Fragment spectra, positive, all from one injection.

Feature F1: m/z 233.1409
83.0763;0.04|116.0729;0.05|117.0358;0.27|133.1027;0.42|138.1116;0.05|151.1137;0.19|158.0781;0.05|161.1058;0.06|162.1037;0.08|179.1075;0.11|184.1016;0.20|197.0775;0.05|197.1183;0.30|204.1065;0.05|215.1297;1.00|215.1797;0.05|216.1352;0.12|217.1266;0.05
Neutral losses: H2O to 215.1297, 2 H2O to 197.1183, 3 H2O to 179.1075. Tentative formulas, best first: C12H17N4O+, score 0.17. Observed at 2.9 min.

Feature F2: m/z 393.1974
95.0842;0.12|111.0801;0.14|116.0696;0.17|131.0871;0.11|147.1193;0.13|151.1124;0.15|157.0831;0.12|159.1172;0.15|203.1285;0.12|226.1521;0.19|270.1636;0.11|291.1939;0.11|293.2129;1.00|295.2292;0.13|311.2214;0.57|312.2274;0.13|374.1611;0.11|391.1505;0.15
By mass alone: 159.1172 C12H15+, 116.0696 C5H10NO2+. Observed at 2.9 min.

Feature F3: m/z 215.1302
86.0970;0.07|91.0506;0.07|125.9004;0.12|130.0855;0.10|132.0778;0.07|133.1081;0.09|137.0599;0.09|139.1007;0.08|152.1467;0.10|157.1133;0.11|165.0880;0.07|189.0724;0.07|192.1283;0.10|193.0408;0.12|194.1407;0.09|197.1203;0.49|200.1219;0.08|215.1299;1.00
Neutral losses: H2O to 197.1203. By mass alone: 86.0970 C5H12N+. Commonly read as 86.0970 (leucine or isoleucine immonium), though other structures fit. Observed at 2.9 min.

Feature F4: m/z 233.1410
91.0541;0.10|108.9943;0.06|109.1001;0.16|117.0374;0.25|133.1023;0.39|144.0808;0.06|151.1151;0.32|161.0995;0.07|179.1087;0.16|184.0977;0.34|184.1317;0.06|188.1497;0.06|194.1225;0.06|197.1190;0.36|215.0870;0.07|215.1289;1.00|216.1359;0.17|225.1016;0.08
Neutral losses: H2O to 215.1289, 2 H2O to 197.1190, 3 H2O to 179.1087. Tentative formulas, best first: C10H22N2O2P+, score 0.16. Observed at 2.9 min.

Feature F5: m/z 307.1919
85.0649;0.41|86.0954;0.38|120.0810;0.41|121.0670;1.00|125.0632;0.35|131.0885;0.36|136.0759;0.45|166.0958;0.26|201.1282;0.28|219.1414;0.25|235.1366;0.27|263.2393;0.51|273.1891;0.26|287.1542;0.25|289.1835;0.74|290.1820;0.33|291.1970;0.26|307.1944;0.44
By mass alone: 120.0810 C8H10N+, 86.0954 C5H12N+. Commonly read as 120.0810 (phenylalanine immonium), 86.0954 (leucine or isoleucine immonium), though other structures fit. Observed at 2.9 min.

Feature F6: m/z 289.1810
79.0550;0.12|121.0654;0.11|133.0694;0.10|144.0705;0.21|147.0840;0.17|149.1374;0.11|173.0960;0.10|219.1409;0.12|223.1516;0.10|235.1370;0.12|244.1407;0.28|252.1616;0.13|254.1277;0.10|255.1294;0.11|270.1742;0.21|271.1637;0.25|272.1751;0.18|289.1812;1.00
Ion formula probably C18H25O3+. This scan alone may not settle the call. Observed at 2.9 min.

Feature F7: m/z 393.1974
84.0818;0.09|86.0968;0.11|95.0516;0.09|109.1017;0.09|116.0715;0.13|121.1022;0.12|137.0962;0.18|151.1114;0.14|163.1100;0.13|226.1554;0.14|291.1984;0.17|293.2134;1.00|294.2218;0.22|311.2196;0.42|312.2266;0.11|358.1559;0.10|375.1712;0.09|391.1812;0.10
By mass alone: 121.1022 C9H13+, 116.0715 C5H10NO2+, 109.1017 C8H13+, 86.0968 C5H12N+, 84.0818 C5H10N+. Tentative formulas, best first: C17H34N2O4PS+, score 0.14. Observed at 2.9 min.

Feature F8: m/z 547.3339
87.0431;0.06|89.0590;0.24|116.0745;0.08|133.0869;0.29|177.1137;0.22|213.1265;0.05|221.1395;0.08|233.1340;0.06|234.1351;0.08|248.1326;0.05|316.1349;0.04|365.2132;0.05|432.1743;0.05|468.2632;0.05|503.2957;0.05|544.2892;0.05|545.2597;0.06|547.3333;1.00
Likely dodecaethylene glycol, OCCOCCOCCOCCOCCOCCOCCOCCOCCOCCOCCOCCO (C24H50O13, [M+H]+). Observed at 2.9 min.

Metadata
Organism: Mus musculus
Mass spectrometer: maXis
Preparation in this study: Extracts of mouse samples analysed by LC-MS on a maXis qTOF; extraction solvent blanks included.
This injection: model: MUP-uPA; genotype: Cd8a knockout
Data set: Steatohepatitis progresses to cancer via immunosuppression of HCC
